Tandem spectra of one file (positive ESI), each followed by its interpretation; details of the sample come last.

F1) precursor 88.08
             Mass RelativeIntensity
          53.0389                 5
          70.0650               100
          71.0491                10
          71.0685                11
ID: Unknown. tR 16.5 min.

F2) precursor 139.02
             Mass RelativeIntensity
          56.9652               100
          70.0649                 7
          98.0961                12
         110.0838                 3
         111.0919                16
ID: Unassigned. tR 16.3 min.

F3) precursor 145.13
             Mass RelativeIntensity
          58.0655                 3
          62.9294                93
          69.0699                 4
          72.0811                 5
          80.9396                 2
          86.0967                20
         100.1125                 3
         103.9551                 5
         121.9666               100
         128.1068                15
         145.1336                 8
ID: Unknown. tR 16.5 min.

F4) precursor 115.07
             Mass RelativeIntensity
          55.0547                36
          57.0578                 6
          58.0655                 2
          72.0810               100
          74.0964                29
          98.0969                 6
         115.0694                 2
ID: No annotation. tR 16.3 min.

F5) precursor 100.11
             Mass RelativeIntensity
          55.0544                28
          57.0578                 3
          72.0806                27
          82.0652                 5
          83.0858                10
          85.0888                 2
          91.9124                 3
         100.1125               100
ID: Low-mass fragments fit 72.0806 C4H10N+. tR 16.5 min.

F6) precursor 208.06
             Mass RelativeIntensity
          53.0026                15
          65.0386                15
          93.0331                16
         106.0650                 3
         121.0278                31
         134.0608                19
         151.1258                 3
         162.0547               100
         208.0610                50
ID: Low-mass fragments fit 93.0331 C6H5O+, 65.0386 C5H5+. tR 16.4 min.

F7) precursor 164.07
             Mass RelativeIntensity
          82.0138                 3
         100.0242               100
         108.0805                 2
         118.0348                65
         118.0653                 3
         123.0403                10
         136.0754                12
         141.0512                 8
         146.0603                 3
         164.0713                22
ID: Low-mass fragments fit 136.0754 C8H10NO+. tR 16.5 min.

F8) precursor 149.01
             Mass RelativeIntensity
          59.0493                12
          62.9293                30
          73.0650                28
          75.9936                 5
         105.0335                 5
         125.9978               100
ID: Unknown. tR 16.4 min.

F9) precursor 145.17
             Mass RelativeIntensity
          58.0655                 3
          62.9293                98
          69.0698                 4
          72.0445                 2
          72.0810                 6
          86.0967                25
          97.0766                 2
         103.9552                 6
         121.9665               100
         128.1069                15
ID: Low-mass fragments fit 86.0967 C5H12N+, 72.0810 C4H10N+. tR 16.4 min.

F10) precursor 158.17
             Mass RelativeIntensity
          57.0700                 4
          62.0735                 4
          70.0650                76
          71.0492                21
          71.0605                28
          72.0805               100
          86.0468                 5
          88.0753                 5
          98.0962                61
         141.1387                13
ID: No annotation. tR 16.5 min.

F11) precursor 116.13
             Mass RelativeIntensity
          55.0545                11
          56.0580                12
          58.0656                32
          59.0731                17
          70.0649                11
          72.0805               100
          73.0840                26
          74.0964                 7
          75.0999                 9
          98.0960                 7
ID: Low-mass fragments fit 74.0964 C4H12N+, 72.0805 C4H10N+, 58.0656 C3H8N+. tR 16.3 min.

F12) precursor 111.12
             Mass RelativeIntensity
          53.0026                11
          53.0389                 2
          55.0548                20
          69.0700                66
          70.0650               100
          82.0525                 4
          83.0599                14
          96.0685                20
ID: No annotation. tR 16.3 min.

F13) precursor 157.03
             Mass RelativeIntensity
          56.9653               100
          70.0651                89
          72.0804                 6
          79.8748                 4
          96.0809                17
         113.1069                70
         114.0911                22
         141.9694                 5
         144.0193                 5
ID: Unknown. tR 16.4 min.

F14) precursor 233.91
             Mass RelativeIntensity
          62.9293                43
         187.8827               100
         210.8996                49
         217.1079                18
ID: Likely inorganic or metal-containing ion. tR 16.3 min.

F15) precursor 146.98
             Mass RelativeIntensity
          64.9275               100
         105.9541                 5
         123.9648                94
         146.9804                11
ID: Likely inorganic or metal-containing ion. tR 16.4 min.

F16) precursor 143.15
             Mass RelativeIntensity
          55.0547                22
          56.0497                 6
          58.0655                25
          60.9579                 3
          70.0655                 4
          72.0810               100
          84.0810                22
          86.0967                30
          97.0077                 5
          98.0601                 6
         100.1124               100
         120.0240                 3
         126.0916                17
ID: Possibly a dimer of the ion at 72.0810. tR 16.3 min.

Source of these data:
Species: Homo sapiens
Acquired on: Q Exactive
Preparation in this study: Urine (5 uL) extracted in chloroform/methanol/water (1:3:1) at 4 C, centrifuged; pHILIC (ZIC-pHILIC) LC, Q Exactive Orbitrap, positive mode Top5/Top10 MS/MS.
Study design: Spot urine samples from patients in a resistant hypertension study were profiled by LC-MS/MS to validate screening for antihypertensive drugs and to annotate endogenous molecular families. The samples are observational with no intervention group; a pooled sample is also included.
This injection: extract: chloroform/methanol/water (1:3:1); smoking: NonSmoker; clinical group: resistant hypertension patients; method: pHILIC, Q Exactive, positive mode MS/MS; material: urine
Title: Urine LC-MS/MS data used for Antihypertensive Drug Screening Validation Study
